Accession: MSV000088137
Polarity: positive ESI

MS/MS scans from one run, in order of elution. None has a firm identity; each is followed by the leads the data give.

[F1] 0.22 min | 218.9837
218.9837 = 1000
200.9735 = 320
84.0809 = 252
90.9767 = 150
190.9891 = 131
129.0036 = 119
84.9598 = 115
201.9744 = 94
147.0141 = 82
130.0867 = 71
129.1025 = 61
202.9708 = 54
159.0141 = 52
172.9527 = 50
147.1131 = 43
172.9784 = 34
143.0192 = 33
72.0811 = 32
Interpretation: Mass differences fit H2O to 200.9735, CO to 190.9891, CH2O2 to 172.9784. Tentative composition C7H4N2NaO3S+. This spectrum alone may not be enough to confirm it.

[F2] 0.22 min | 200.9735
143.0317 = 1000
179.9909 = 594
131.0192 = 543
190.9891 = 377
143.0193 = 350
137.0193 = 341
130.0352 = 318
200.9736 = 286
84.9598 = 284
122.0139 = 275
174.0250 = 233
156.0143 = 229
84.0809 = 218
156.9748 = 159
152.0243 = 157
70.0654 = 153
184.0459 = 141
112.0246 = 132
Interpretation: Reads as calcium adduct ion (CaC8H3NO3+). A better scan would help confirm this.

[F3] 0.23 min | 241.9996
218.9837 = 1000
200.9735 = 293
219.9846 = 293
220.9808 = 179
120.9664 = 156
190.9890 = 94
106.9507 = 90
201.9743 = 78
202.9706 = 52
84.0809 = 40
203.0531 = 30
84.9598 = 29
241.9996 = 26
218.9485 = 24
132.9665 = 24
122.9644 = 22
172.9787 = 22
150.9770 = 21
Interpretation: Reads as inorganic or metal-containing ion.

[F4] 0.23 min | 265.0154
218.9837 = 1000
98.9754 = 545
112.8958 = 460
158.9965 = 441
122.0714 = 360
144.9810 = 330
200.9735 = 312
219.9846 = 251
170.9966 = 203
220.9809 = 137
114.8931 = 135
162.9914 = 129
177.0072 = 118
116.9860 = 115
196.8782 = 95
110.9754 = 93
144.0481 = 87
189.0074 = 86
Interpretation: Reads as metal adduct ion.

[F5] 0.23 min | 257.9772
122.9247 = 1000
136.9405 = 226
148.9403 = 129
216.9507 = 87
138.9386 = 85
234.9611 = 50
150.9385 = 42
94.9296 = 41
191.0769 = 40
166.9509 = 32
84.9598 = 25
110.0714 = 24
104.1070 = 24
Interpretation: Reads as inorganic or metal-containing ion.

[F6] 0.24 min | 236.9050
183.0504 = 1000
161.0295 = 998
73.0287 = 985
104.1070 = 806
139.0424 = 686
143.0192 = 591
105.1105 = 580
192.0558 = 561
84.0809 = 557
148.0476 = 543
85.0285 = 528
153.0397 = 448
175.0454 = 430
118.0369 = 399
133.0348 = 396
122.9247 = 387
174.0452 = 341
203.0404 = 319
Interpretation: No confident formula. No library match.

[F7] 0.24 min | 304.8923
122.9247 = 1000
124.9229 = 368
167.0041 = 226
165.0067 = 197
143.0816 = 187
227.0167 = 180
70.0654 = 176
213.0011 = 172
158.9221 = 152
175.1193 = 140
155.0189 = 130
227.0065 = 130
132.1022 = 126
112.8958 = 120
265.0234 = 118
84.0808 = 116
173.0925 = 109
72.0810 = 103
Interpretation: Reads as inorganic or metal-containing ion. A better scan would help confirm this.

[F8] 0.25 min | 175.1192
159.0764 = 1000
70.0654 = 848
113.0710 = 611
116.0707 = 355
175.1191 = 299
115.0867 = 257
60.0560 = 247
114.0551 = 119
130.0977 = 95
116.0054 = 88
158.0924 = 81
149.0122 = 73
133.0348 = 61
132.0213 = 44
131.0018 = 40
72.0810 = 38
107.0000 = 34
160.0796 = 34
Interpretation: Main product ions: 130.0977 C5H12N3O+, 116.0707 C5H10NO2+, 115.0867 C5H11N2O+, 114.0551 C5H8NO2+, 113.0710 C5H9N2O+, 70.0654 C4H8N+. Likely Arginine, NC(N)=NCCCC(N)C(=O)O (C6H14N4O2, [M+H]+). Likely class: Carboxylic acids and derivatives.
Candidates for C6H14N4O2 [M+H]+, with the chance of each: Arginine, NC(N)=NCCCC(N)C(=O)O, p=0.87; other, p=0.13

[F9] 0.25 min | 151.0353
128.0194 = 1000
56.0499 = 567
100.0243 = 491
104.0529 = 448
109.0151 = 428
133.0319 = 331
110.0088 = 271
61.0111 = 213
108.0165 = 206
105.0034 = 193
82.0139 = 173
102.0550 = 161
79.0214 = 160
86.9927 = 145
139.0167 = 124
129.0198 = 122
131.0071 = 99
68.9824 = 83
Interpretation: Reads as magnesium adduct ion (MgC5H7N2O2+). A better scan would help confirm this.

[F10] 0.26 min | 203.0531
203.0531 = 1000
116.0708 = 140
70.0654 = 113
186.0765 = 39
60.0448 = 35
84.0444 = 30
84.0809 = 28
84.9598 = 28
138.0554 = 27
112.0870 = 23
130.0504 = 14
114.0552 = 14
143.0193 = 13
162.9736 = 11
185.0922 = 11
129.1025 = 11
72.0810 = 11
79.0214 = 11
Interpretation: By mass alone: 138.0554 C7H8NO2+, 130.0504 C5H8NO3+, 84.0444 C4H6NO+, 60.0448 C2H6NO+. No confident formula. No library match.

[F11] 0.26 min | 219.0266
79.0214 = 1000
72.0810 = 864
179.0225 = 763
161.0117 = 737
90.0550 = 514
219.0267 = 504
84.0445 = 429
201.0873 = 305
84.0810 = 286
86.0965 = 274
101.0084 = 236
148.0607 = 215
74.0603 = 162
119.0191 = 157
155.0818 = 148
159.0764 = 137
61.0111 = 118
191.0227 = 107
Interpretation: By mass alone: 90.0550 C3H8NO2+, 84.0445 C4H6NO+, 74.0603 C3H8NO+. No confident formula. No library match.

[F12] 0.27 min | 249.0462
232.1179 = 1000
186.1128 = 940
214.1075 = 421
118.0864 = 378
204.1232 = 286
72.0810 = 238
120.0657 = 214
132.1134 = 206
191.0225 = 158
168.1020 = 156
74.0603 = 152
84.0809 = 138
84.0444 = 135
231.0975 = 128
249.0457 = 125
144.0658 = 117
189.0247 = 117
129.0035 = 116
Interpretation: Mass differences fit C2H4O2 to 189.0247. No confident formula. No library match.

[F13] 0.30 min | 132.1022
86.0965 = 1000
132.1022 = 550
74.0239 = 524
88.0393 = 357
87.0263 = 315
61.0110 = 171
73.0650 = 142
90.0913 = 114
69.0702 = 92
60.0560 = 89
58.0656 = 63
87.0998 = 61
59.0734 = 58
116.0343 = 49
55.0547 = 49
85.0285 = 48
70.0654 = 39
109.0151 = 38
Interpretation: Mass differences fit C2H2O to 90.0913, CH2O2 to 86.0965. Main product ions: 86.0965 C5H12N+, 74.0239 C2H4NO2+. Ion C6H14NO2+, likely [M+H]+ of C6H13NO2; structure open.
Candidates for C6H13NO2 [M+H]+, with the chance of each: Leucine, CC(C)CC(N)C(=O)O, p=0.07; Isoleucine, CCC(C)C(N)C(=O)O, p=0.05; other, p=0.88

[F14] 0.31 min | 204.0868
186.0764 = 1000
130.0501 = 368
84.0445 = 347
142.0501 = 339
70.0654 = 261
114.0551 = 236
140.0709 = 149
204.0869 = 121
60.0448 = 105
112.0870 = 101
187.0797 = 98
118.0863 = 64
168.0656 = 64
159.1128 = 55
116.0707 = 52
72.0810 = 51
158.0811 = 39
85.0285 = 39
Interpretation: Mass differences fit H2O to 186.0764, CH2O2 + H2O to 140.0709. Main product ions: 186.0764 C8H12NO4+, 142.0501 C6H8NO3+, 130.0501 C5H8NO3+, 84.0445 C4H6NO+. Ion C8H14NO5+, likely [M+H]+ of C8H13NO5; structure open. Likely class: Carboxylic acids and derivatives.

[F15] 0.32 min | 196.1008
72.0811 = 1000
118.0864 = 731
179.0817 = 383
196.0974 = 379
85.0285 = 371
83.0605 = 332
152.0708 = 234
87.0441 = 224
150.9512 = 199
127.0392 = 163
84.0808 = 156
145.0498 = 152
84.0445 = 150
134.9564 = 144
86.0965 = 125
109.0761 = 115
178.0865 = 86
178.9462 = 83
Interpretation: By mass alone: 118.0864 C5H12NO2+, 86.0965 C5H12N+, 72.0811 C4H10N+. No confident formula. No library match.
